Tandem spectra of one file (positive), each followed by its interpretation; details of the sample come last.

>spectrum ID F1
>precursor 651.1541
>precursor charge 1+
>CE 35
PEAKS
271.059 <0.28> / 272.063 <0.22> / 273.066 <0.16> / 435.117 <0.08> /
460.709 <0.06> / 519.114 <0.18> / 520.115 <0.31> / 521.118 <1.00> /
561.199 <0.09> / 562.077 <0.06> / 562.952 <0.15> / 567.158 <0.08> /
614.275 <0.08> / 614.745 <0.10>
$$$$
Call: Mass differences fit C5H8O4 to 519.114. Composition C29H31O17+; not identified further. This scan alone may not settle the call. Elutes at 2869 s.

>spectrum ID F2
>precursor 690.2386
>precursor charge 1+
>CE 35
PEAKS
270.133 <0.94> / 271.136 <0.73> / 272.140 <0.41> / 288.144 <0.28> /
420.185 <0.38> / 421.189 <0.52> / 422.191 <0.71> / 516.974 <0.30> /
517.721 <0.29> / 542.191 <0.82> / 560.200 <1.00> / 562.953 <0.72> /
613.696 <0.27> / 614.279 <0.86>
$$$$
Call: Composition C33H40NO15+; not identified further. This scan alone may not settle the call. Elutes at 2564 s.

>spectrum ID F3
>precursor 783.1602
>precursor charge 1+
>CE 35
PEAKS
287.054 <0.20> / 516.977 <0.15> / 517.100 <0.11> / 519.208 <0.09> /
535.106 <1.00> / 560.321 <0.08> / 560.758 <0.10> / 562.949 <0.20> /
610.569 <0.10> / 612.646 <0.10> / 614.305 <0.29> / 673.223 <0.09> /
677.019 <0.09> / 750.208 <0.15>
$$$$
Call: Assigned ions: 517.100 C24H21O13+, 287.054 C15H11O6+. Tentative composition C33H35O22+. Elutes at 2408 s.

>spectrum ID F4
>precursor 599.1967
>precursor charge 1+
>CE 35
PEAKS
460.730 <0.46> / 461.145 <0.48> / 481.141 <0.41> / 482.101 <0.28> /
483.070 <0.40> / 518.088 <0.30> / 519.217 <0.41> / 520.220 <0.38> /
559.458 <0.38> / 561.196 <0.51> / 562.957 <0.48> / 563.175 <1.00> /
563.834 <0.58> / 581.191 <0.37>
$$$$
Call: Mass differences fit 2 H2O to 563.175. Tentative composition C27H35O15+. This scan alone may not settle the call. Much of the strong signal is not assigned to this ion. Elutes at 2514 s.

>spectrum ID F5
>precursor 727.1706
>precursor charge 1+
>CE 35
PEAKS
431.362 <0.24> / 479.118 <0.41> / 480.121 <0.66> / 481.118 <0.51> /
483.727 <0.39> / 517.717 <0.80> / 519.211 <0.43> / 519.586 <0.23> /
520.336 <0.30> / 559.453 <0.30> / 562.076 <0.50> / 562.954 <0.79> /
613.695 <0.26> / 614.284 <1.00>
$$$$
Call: Composition C31H35O20+; not identified further. This scan alone may not settle the call. Much of the strong signal is not assigned to this ion. Elutes at 2282 s.

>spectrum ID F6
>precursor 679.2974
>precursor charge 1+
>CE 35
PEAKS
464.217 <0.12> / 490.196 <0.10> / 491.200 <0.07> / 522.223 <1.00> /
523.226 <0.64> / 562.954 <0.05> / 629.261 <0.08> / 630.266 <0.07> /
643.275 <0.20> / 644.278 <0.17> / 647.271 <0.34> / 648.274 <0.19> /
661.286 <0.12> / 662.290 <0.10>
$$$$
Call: Mass differences fit H2O to 661.286, CH4O to 647.271, 2 H2O to 643.275. Tentative composition C35H43N4O10+. This spectrum alone may not be enough to confirm it. (p = 0.75). Elutes at 2844 s.

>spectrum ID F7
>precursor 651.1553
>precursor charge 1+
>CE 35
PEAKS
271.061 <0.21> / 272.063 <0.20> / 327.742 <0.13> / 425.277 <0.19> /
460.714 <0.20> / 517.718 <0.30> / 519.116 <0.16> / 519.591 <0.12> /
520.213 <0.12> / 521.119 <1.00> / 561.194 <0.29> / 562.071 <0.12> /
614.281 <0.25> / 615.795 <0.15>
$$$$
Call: Tentative composition C29H31O17+. Much of the strong signal is not assigned to this ion. Elutes at 2848 s.

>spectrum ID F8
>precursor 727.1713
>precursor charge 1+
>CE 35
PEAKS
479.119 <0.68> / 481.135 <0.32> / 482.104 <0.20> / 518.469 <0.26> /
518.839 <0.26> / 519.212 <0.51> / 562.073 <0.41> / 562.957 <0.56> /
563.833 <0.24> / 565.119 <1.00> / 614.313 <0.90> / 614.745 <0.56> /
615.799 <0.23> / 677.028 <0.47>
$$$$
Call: Mass differences fit C6H10O5 to 565.119. Peaks explained: 565.119 C25H25O15+, 481.135 C22H25O12+, 479.119 C22H23O12+. Tentative composition C31H35O20+. Much of the strong signal is not assigned to this ion. Elutes at 2379 s.

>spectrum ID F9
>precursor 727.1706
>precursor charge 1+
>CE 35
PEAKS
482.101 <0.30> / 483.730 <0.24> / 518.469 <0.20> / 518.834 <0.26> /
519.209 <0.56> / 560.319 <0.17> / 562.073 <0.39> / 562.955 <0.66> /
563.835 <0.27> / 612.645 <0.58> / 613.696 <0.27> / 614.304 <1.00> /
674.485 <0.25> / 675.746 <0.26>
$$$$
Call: Composition C31H35O20+; not identified further. This scan alone may not settle the call. Much of the strong signal is not assigned to this ion. Elutes at 2273 s.

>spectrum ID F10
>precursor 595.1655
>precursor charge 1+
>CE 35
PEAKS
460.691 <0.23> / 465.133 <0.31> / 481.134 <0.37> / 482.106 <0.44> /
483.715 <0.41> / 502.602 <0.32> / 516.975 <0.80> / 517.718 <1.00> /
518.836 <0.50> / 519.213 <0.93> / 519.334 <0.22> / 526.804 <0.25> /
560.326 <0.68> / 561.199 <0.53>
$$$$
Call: Tentative composition C27H31O15+. Much of the strong signal is not assigned to this ion. Elutes at 2776 s.

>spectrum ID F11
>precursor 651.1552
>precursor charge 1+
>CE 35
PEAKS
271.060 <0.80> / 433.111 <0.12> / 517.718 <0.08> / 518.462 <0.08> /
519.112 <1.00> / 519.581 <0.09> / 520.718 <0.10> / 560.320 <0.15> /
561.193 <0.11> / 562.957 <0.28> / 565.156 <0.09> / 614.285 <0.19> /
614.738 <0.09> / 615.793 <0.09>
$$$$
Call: Mass differences fit C5H8O4 to 519.112. Tentative composition C29H31O17+. (p = 0.63). Elutes at 2942 s.
Structure candidates for C29H30O17 [M+H]+, most likely first: Malonylapiin, O=C(O)CC(=O)OCC1OC(Oc2cc(O)c3c(=O)cc(-c4ccc(O)cc4)oc3c2)C(OC2OCC(O)(CO)C2O)C(O)C1O: 15%; not listed: 85%

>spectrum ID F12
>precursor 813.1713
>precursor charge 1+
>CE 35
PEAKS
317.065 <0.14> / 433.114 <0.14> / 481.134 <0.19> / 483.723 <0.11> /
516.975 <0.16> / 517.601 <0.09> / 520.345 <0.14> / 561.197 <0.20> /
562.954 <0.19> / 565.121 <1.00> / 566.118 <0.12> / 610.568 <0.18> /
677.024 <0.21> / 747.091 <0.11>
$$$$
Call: Tentative composition C34H37O23+. (p = 0.58). Elutes at 2456 s.

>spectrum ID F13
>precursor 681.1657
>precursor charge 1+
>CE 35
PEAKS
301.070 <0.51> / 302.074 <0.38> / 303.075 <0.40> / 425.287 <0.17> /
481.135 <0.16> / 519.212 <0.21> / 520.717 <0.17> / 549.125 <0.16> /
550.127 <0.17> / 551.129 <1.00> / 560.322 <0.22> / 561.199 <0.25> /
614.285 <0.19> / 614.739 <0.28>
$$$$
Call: Mass differences fit C5H8O4 to 549.125. Tentative composition C30H33O18+. Elutes at 2901 s.

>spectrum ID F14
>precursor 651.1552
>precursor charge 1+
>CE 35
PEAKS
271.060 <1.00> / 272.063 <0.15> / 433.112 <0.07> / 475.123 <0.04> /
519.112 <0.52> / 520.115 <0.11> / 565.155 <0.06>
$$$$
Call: Mass differences fit C5H8O4 to 519.112. Peaks explained: 565.155 C26H29O14+, 519.112 C24H23O13+, 433.112 C21H21O10+, 271.060 C15H11O5+. Ion C29H31O17+, likely [M+H]+ of C29H30O17; structure open. (p = 0.73). Elutes at 2901 s.

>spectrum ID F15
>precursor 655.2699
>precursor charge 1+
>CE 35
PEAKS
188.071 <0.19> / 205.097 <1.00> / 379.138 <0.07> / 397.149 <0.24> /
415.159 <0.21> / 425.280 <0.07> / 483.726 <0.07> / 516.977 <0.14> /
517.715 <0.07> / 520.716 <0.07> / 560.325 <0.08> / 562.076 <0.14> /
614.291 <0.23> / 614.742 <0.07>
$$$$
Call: Formula candidates: C30H43N2O14+ 0.10. Elutes at 2017 s.

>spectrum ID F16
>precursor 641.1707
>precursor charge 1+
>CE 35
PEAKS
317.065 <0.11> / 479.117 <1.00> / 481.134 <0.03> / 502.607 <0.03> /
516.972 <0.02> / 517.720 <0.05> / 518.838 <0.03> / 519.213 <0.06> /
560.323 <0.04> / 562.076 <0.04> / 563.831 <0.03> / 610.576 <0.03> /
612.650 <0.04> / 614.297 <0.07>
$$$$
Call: Mass differences fit C6H10O5 to 479.117, C12H20O10 to 317.065. [M+H]+ of C28H32O17: Isorhamnetin-3,7-di-O-glucoside, COc1cc(-c2oc3cc(OC4OC(CO)C(O)C(O)C4O)cc(O)c3c(=O)c2OC2OC(CO)C(O)C(O)C2O)ccc1O, or an isomer much like it. Class: Flavonoids. This scan alone may not settle the call. (p = 0.93). Elutes at 2193 s.

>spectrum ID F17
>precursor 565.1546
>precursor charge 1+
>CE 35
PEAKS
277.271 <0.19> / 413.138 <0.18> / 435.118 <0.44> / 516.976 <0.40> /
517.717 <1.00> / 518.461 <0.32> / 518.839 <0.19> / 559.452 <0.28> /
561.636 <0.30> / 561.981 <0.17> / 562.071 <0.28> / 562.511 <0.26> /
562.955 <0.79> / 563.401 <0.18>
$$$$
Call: Composition C26H29O14+; not identified further. This scan alone may not settle the call. Much of the strong signal is not assigned to this ion. Elutes at 2734 s.

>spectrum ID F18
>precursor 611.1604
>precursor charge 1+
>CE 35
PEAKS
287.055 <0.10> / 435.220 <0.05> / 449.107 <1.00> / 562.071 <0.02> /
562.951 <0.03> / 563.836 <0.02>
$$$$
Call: Mass differences fit C6H10O5 to 449.107, C12H20O10 to 287.055. Composition C27H31O16+; not identified further. This scan alone may not settle the call. (p = 0.98). Elutes at 2162 s.

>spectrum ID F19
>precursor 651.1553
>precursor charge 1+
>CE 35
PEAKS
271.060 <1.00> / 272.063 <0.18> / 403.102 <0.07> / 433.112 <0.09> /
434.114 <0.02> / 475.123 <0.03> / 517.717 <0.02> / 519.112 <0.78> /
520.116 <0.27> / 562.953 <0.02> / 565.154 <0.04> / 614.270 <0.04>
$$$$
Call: Mass differences fit C5H8O4 to 519.112. Fragment formulas: 565.154 C26H29O14+, 519.112 C24H23O13+, 433.112 C21H21O10+, 403.102 C20H19O9+, 271.060 C15H11O5+. Ion C29H31O17+, likely [M+H]+ of C29H30O17; structure open. (p = 0.71). Elutes at 2843 s.

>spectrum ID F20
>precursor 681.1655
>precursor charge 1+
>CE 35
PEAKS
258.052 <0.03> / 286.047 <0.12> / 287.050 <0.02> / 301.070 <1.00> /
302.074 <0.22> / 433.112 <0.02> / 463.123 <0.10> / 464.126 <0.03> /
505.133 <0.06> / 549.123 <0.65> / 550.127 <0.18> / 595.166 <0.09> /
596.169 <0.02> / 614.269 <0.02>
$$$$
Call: Mass differences fit C5H8O4 to 549.123. Fragment formulas: 595.166 C27H31O15+, 549.123 C25H25O14+, 463.123 C22H23O11+, 301.070 C16H13O6+. Ion C30H33O18+, likely [M+H]+ of C30H32O18; structure open. (p = 0.79). Elutes at 2932 s.

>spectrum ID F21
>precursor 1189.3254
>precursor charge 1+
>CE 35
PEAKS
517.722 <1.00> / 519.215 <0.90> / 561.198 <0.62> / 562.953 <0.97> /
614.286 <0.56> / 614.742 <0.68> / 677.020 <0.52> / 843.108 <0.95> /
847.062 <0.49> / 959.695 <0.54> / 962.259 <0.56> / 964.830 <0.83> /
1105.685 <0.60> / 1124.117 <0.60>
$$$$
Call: Tentative composition C54H61O30+. This scan alone may not settle the call. Much of the strong signal is not assigned to this ion. Elutes at 2786 s.

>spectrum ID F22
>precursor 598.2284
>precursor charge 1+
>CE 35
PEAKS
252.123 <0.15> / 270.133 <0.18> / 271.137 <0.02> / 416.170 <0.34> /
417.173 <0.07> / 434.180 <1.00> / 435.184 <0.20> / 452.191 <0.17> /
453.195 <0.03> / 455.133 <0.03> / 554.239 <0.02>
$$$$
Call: Tentative composition C31H36NO11+. (p = 0.64). Elutes at 2879 s.

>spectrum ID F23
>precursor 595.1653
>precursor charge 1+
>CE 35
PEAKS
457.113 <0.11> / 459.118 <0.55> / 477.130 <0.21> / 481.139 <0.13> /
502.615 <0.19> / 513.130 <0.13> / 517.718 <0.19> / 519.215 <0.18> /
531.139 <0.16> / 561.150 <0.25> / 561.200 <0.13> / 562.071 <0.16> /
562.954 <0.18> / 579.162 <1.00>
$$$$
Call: Composition C27H31O15+; not identified further. This scan alone may not settle the call. Much of the strong signal is not assigned to this ion. Elutes at 2215 s.

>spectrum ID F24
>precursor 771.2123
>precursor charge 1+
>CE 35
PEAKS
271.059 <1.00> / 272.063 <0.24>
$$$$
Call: Tentative composition C37H39O18+. (p = 0.87). Elutes at 2289 s.

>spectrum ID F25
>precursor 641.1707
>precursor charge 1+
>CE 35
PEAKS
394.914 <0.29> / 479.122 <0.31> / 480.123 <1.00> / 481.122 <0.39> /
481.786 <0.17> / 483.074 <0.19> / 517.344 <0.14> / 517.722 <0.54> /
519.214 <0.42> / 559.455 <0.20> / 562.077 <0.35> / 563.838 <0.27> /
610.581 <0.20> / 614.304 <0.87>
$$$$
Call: Composition C28H33O17+; not identified further. This scan alone may not settle the call. Much of the strong signal is not assigned to this ion. Elutes at 2203 s.

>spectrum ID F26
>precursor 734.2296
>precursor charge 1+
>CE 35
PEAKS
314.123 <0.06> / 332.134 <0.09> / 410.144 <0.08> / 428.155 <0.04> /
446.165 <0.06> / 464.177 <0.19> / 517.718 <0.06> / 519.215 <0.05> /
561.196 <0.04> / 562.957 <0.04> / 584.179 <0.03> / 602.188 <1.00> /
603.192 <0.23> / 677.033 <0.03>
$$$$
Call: Mass differences fit C5H8O4 to 602.188. Formula candidates: C34H40NO17+ 0.65. The first would be C34H36O17 as [M+NH4]+. Elutes at 2593 s.

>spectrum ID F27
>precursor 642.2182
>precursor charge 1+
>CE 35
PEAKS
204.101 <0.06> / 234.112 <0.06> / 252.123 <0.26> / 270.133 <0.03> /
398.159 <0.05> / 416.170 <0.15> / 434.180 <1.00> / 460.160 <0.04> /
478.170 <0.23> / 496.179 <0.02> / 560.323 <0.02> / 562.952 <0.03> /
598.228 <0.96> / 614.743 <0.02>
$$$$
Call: Mass differences fit CO2 to 598.228. Formula candidates: C32H36NO13+ 0.54. If C32H36NO13+: fragment formulas: 598.228 C31H36NO11+, 478.170 C23H28NO10+, 434.180 C22H28NO8+, 416.170 C22H26NO7+, 252.123 C13H18NO4+, 234.112 C13H16NO3+. Elutes at 2933 s.

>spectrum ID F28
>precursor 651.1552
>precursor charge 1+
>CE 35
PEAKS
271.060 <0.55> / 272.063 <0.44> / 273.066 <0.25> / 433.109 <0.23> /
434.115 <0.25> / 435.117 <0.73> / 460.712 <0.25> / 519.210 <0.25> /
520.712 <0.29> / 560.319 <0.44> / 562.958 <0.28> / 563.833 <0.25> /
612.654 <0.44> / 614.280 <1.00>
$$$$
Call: Tentative composition C29H31O17+. This scan alone may not settle the call. Much of the strong signal is not assigned to this ion. Elutes at 2814 s.

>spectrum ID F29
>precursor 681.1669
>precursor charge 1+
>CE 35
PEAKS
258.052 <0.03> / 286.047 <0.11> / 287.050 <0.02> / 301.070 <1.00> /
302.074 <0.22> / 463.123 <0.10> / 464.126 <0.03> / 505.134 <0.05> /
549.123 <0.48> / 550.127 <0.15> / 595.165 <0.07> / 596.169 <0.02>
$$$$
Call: Mass differences fit C5H8O4 to 549.123. Ion C30H33O18+, likely [M+H]+ of C30H32O18; structure open. (p = 0.79). Elutes at 2890 s.

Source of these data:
Listed for the study as a whole: Petroselinum crispum, blank sample
MS platform: LTQ-FT (Thermo Fisher Scientific)
Sample metadata: tissue: shoot; cultivar: Paramount; treatment: cultivation shelf grown
Project: LC-MS analysis of parsley
Accession: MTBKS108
